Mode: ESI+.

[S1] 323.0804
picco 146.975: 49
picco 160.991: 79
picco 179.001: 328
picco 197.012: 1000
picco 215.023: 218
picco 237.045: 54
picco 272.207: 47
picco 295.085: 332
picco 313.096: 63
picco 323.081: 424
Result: Likely metal adduct ion. Confidence 0.71. tR 3.6 min.

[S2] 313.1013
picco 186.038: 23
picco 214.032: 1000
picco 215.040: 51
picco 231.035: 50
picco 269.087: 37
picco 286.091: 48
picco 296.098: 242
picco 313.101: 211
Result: Best ion formula, uncertain: C17H17N2O2S+. Confidence 0.67. tR 3.8 min.
Peaks: 214.032 C12H8NOS+ (C5H9NO lost); 286.091 C16H16NO2S+ (HCN lost); 296.098 C17H16N2OS+•; 313.101 C17H17N2O2S+ precursor

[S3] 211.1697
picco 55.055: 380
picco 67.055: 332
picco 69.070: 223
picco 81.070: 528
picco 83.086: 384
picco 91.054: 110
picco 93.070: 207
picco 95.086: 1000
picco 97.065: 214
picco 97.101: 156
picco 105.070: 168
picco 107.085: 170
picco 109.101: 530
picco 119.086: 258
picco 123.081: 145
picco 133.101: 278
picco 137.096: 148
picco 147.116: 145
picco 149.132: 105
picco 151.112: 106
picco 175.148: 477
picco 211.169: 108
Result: Likely the lipid FA 13:1;O (C13H24O3, [M+H-H2O]+). Confidence 0.74. tR 4.0 min.
Peaks: 55.055 C4H7+; 67.055 C5H7+; 69.070 C5H9+; 81.070 C6H9+; 83.086 C6H11+; 91.054 C7H7+; 93.070 C7H9+; 95.086 C7H11+; 97.065 C6H9O+; 97.101 C7H13+; 105.070 C8H9+; 107.085 C8H11+; 109.101 C8H13+; 123.081 C8H11O+ (C5H12O lost); 133.101 C10H13+ (C3H10O2 lost); 137.096 C9H13O+ (C4H10O lost); 149.132 C11H17+ (C2H6O2 lost); 151.112 C10H15O+ (C3H8O lost); 175.148 C13H19+ (2 H2O lost); 211.169 C13H23O2+ precursor

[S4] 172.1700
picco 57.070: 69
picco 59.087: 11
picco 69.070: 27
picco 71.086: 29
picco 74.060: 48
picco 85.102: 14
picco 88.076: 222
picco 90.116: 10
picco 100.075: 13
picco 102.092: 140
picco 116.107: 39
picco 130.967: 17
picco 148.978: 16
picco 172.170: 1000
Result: Likely Decanamide, CCCCCCCCCC(N)=O (C10H21NO, [M+H]+). Class: Fatty Acyls. Confidence 0.73. tR 4.3 min.
Peaks: 57.070 C4H9+; 69.070 C5H9+; 71.086 C5H11+; 74.060 C3H8NO+ (C7H14 lost); 85.102 C6H13+ (C4H9NO lost); 88.076 C4H10NO+ (C6H12 lost); 100.075 C5H10NO+ (C5H12 lost); 102.092 C5H12NO+ (C5H10 lost); 116.107 C6H14NO+ (C4H8 lost); 172.170 C10H22NO+ precursor
Chance of each structure for C10H21NO [M+H]+: 0.73 Decanamide, CCCCCCCCCC(N)=O; 0.27 other

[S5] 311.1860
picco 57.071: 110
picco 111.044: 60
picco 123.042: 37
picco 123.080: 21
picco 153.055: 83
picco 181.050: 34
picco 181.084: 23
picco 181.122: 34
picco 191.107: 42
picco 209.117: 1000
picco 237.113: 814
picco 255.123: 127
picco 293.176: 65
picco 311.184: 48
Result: Likely formula C17H26O5 ([M+H]+, ion C17H27O5+). Confidence 0.83. tR 4.3 min.
Peaks: 57.071 C4H9+; 111.044 C6H7O2+; 153.055 C8H9O3+; 191.107 C12H15O2+; 209.117 C12H17O3+; 237.113 C13H17O4+ (C4H10O lost); 255.123 C13H19O5+ (C4H8 lost); 293.176 C17H25O4+ (H2O lost); 311.184 C17H27O5+ precursor

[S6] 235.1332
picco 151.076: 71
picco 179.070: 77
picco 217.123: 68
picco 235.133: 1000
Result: Likely formula C14H18O3 ([M+H]+, ion C14H19O3+). Confidence 0.85. tR 4.5 min.
Peaks: 151.076 C9H11O2+ (C5H8O lost); 179.070 C10H11O3+ (C4H8 lost); 217.123 C14H17O2+ (H2O lost); 235.133 C14H19O3+ precursor
Chance of each structure for C14H18O3 [M+H]+: 0.05 CC(C)=CCC=C1CCC2C(=O)OC(=O)C2C1; 0.03 1-[2,4-dihydroxy-5-(3-methylbut-2-enyl)phenyl]propan-1-one, CCC(=O)c1cc(CC=C(C)C)c(O)cc1O; 0.03 Cc1c(C)c2c(c(C=O)c1O)CCC(C)(C)O2; 0.89 other

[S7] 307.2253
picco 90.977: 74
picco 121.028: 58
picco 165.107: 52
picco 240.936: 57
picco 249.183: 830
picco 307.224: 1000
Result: Likely formula C17H32O3 ([M+Na]+, ion C17H32NaO3+). Confidence 0.72. tR 4.5 min.
Peaks: 249.183 C14H26NaO2+ (C3H6O lost); 307.224 C17H32NaO3+ precursor
Chance of each structure for C17H32O3 [M+Na]+: 0.11 2-tetradecyloxirane-2-carboxylic acid, CCCCCCCCCCCCCCC1(C(=O)O)CO1; 0.89 other

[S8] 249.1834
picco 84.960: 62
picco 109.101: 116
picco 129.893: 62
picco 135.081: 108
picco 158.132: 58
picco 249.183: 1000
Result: The ion is C14H26NaO2+. Another ion of the same compound would help confirm this. tR 4.6 min.

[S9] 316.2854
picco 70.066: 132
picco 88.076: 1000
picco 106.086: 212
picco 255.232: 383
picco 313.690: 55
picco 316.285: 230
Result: Likely N,N-bis(2-hydroxyethyl)tetradecanamide, CCCCCCCCCCCCCC(=O)N(CCO)CCO or a close isomer (C18H37NO3, [M+H]+). Class: Fatty Acyls. Confidence 0.71. tR 4.7 min.
Peaks: 70.066 C4H8N+; 88.076 C4H10NO+; 106.086 C4H12NO2+; 255.232 C16H31O2+ (C2H7NO lost); 316.285 C18H38NO3+ precursor
Chance of each structure for C18H37NO3 [M+H]+: 0.71 N,N-bis(2-hydroxyethyl)tetradecanamide, CCCCCCCCCCCCCC(=O)N(CCO)CCO; 0.29 other

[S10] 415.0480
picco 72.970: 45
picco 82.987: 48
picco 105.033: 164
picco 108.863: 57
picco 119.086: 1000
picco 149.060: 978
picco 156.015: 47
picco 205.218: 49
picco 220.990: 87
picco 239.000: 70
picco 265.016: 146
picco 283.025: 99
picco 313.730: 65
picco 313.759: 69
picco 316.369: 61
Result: Formula candidates: C20H15O8S+ (score 0.68, explains 66%). Under C20H15O8S+: fragments: 265.016 C12H9O5S+, 239.000 C10H7O5S+, 149.060 C9H9O2+, 105.033 C7H5O+. tR 4.8 min.

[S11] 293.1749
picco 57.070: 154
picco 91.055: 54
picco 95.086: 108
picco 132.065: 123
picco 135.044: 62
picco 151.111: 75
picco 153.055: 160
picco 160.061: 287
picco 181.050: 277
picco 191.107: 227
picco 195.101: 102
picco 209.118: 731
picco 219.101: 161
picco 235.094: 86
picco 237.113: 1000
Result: Likely formula C17H24O4 ([M+H]+, ion C17H25O4+). This scan alone may not settle the call. Confidence 0.78. tR 4.9 min.
Peaks: 57.070 C4H9+; 91.055 C7H7+; 95.086 C7H11+; 135.044 C8H7O2+; 151.111 C10H15O+; 153.055 C8H9O3+; 181.050 C9H9O4+; 191.107 C12H15O2+; 195.101 C11H15O3+ (C6H10O lost); 209.118 C12H17O3+ (C5H8O lost); 237.113 C13H17O4+ (C4H8 lost)

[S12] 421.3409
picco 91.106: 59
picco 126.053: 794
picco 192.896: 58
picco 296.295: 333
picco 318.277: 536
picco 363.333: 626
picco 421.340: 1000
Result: Likely pendecamaine, CCCCCCCCCCCCCCCC(=O)NCCC[N+](C)(C)CC(=O)[O-] or a close isomer (C23H46N2O3, [M+Na]+). Confidence 0.78. tR 5.1 min.
Peaks: 126.053 C4H9NNaO2+; 296.295 C19H38NO+; 318.277 C19H37NNaO+; 363.333 C21H44N2NaO+ (C2H2O2 lost); 421.340 C23H46N2NaO3+ precursor
Chance of each structure for C23H46N2O3 [M+Na]+: 0.78 pendecamaine, CCCCCCCCCCCCCCCC(=O)NCCC[N+](C)(C)CC(=O)[O-]; 0.22 other

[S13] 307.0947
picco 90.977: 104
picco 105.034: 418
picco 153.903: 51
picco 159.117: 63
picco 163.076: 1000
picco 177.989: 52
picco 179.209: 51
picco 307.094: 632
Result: Likely formula C17H16O4 ([M+Na]+, ion C17H16NaO4+). Confidence 0.74. tR 5.1 min.
Peaks: 105.034 C7H5O+; 163.076 C10H11O2+; 307.094 C17H16NaO4+ precursor
Chance of each structure for C17H16O4 [M+Na]+: 0.43 CC(COC(=O)c1ccccc1)OC(=O)c1ccccc1; 0.10 3-benzoyloxypropyl benzoate, O=C(OCCCOC(=O)c1ccccc1)c1ccccc1; 0.47 other

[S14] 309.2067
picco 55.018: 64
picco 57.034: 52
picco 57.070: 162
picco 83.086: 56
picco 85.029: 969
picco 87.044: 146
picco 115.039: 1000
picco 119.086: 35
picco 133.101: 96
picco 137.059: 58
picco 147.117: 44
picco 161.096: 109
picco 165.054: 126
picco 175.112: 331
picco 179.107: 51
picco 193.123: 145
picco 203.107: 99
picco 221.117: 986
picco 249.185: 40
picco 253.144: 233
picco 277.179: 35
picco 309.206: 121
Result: Likely formula C18H28O4 ([M+H]+, ion C18H29O4+). Confidence 0.84. tR 5.1 min.
Peaks: 55.018 C3H3O+; 57.034 C3H5O+; 57.070 C4H9+; 83.086 C6H11+; 85.029 C4H5O2+; 87.044 C4H7O2+; 115.039 C5H7O3+; 133.101 C10H13+; 137.059 C8H9O2+; 147.117 C11H15+; 161.096 C11H13O+; 165.054 C9H9O3+; 175.112 C12H15O+; 179.107 C11H15O2+; 193.123 C12H17O2+; 221.117 C13H17O3+ (C5H12O lost); 253.144 C14H21O4+ (C4H8 lost); 309.206 C18H29O4+ precursor

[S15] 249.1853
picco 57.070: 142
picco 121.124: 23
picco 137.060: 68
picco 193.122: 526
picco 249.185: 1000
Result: Likely 3',5'-Bis(tert-butyl)-4'-hydroxyacetophenone, CC(=O)c1cc(C(C)(C)C)c(O)c(C(C)(C)C)c1 (C16H24O2, [M+H]+). Confidence 0.76. tR 5.2 min.
Peaks: 57.070 C4H9+; 137.060 C8H9O2+; 193.122 C12H17O2+ (C4H8 lost); 249.185 C16H25O2+ precursor
Chance of each structure for C16H24O2 [M+H]+: 0.76 3',5'-Bis(tert-butyl)-4'-hydroxyacetophenone, CC(=O)c1cc(C(C)(C)C)c(O)c(C(C)(C)C)c1; 0.03 1-(3,5-ditert-butyl-2-hydroxyphenyl)ethanone, CC(=O)c1cc(C(C)(C)C)cc(C(C)(C)C)c1O; 0.03 7-tert-butyl-2,2,8-trimethyl-3,4-dihydrochromen-6-ol, Cc1c2c(cc(O)c1C(C)(C)C)CCC(C)(C)O2; 0.18 other

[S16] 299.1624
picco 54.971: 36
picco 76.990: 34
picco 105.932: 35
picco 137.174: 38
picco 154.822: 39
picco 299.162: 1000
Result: The ion is C17H24NaO3+. Another ion of the same compound would help confirm this. tR 5.2 min.

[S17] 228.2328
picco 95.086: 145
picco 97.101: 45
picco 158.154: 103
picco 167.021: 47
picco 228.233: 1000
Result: Likely formula C14H29NO ([M+H]+, ion C14H30NO+). Confidence 0.90. tR 5.3 min.
Peaks: 95.086 C7H11+; 97.101 C7H13+; 158.154 C9H20NO+ (C5H10 lost); 228.233 C14H30NO+ precursor

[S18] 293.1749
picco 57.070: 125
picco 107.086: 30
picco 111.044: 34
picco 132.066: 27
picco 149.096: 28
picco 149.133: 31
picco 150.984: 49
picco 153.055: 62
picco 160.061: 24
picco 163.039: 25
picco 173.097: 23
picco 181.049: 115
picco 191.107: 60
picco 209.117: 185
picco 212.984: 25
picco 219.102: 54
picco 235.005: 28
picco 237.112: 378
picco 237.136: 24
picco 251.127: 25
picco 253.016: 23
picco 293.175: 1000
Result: Likely formula C17H24O4 ([M+H]+, ion C17H25O4+). This scan alone may not settle the call. Confidence 0.78. tR 5.3 min.
Peaks: 57.070 C4H9+; 107.086 C8H11+; 111.044 C6H7O2+; 149.096 C10H13O+; 149.133 C11H17+; 153.055 C8H9O3+; 163.039 C9H7O3+; 173.097 C12H13O+; 181.049 C9H9O4+; 191.107 C12H15O2+; 209.117 C12H17O3+ (C5H8O lost); 219.102 C13H15O3+ (C4H10O lost); 237.112 C13H17O4+ (C4H8 lost); 251.127 C14H19O4+ (C3H6 lost); 293.175 C17H25O4+ precursor

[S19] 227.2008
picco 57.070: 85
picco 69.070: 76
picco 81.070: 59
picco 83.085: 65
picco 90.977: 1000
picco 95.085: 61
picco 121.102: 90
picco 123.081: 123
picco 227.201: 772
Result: Likely formula C14H26O2 ([M+H]+, ion C14H27O2+). Some main peaks are unassigned, so the spectrum may be mixed. tR 5.4 min.

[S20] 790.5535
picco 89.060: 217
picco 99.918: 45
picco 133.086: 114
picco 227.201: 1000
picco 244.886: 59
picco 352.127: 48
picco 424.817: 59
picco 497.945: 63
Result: [M+NH4]+ of C38H76O15; a weak lead is CCCCCCCCCCCC(=O)OCCOCCOCCOCCOCCOCCOCCOCCOCCOCCOCCOCCOCCO or something close to it. Confidence 0.61. tR 5.4 min.
Peaks: 89.060 C4H9O2+; 133.086 C6H13O3+; 227.201 C14H27O2+
Chance of each structure for C38H76O15 [M+NH4]+: 0.61 CCCCCCCCCCCC(=O)OCCOCCOCCOCCOCCOCCOCCOCCOCCOCCOCCOCCOCCO; 0.39 other

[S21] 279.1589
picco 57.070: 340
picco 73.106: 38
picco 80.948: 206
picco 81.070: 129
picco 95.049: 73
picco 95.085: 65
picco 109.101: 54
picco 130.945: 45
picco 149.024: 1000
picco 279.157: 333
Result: [M+H]+ of C16H22O4; a weak lead is Dibutyl phthalate, CCCCOC(=O)c1ccccc1C(=O)OCCCC or something close to it. Class: Benzene and substituted derivatives. Confidence 0.65. tR 5.4 min.
Peaks: 57.070 C4H9+; 81.070 C6H9+; 95.049 C6H7O+; 95.085 C7H11+; 109.101 C8H13+; 149.024 C8H5O3+; 279.157 C16H23O4+ precursor
Chance of each structure for C16H22O4 [M+H]+: 0.65 Dibutyl phthalate, CCCCOC(=O)c1ccccc1C(=O)OCCCC; 0.08 Diisobutyl phthalate, CC(C)COC(=O)c1ccccc1C(=O)OCC(C)C; 0.27 other

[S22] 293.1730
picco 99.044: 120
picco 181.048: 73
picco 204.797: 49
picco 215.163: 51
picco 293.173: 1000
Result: Best ion formula, uncertain: C15H26NaO4+. Confidence 0.85. tR 5.6 min.
Peaks: 99.044 C5H7O2+; 181.048 C7H10NaO4+; 293.173 C15H26NaO4+ precursor

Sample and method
Species: Homo sapiens
MS platform: Q Exactive
Study design: Untargeted LC-MS/MS profiling of plasma from patients with osteoarthritis. The runs are individual patient samples together with pooled QC and blanks, with no comparison groups.
Clinical group: osteoarthritis
Material: plasma
Project: 05122022 Osteoarthritis plasma
